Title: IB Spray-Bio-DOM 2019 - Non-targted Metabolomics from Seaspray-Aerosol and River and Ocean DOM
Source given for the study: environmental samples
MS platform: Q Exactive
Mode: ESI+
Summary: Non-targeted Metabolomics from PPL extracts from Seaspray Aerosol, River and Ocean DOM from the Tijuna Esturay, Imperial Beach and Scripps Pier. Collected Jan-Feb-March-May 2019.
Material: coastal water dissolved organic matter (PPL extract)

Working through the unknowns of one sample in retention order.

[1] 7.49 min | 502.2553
115.0756 130 C6H11O2+
117.0914 93 C6H13O2+
219.1143 144
232.0975 683 C13H14NO3+
255.1145 94
260.0924 259 C14H14NO4+
260.1266 118
288.1231 92 C16H18NO4+
303.1343 253 C16H19N2O4+ (loss of C10H17NO3)
314.1268 117 C17H18N2O4+•
329.1485 124 C15H23NO7+•
378.1831 169 C24H26O4+•
407.1983 295 C24H27N2O4+ (loss of C2H9NO3)
412.1860 106 C22H26N3O5+ (loss of C4H10O2)
424.2232 130 C24H30N3O4+ (loss of C2H6O3)
426.2029 165 C23H28N3O5+ (loss of C3H8O2)
427.2110 215
434.2082 292 C25H28N3O4+ (loss of CH8O3)
435.1942 158
452.2188 999 C25H30N3O5+ (loss of CH6O2)
470.2294 315 C25H32N3O6+ (loss of CH4O)
502.2499 240 precursor
Best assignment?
Ion formula probably C26H36N3O7+. (p = 0.58)

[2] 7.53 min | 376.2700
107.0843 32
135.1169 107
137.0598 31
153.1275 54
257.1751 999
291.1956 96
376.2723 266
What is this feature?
Tentative formulas, best first: C19H38NO6+, score 0.59. Under C19H38NO6+: peaks explained: 291.1956 C18H27O3+, 257.1751 C14H25O4+, 153.1275 C10H17O+, 135.1169 C10H15+. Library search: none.

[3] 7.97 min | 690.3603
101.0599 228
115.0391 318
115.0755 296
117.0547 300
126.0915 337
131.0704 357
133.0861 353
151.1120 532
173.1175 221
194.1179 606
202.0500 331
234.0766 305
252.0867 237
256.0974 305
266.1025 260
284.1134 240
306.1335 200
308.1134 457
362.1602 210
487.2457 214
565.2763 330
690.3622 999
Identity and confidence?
Small ions: 173.1175 C9H17O3+, 151.1120 C10H15O+, 131.0704 C6H11O3+, 126.0915 C7H12NO+, 117.0547 C5H9O3+, 115.0755 C6H11O2+, 115.0391 C5H7O3+, 101.0599 C5H9O2+. Tentative formulas, best first: C35H52N3O11+, score 0.19. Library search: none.
